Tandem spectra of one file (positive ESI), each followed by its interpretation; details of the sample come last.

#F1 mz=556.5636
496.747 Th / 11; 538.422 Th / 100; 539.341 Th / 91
Tentative composition C35H74NO3+. Retention 66.8 min.

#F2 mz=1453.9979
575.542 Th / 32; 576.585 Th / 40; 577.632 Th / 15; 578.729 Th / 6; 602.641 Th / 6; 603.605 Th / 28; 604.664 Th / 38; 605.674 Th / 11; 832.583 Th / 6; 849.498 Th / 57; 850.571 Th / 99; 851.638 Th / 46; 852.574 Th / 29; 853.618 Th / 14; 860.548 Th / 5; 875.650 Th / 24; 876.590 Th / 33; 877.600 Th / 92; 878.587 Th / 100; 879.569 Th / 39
Tentative composition C79H146NaO17P2+. What was isolated is the M+2 isotope of that ion. Retention 66.9 min.

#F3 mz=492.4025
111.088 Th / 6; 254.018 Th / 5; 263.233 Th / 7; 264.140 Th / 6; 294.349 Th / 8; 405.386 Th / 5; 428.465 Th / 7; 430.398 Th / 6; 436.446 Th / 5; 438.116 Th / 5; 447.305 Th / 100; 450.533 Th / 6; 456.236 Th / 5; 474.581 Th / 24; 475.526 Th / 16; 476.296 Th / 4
Tentative composition C30H54NO4+. This scan alone may not settle the call. Retention 67.1 min.

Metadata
Organism: Mus musculus
Mass spectrometer: LTQ Orbitrap Velos
Study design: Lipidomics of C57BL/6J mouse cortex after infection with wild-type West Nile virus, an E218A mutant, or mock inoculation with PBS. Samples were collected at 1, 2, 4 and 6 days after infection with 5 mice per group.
Material: brain cortex
Time: 2 days
Strain: C57BL/6J
Treatment: mock (PBS)
Method: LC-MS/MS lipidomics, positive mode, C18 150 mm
Extract: MPLEx chloroform/methanol, lipid phase
Data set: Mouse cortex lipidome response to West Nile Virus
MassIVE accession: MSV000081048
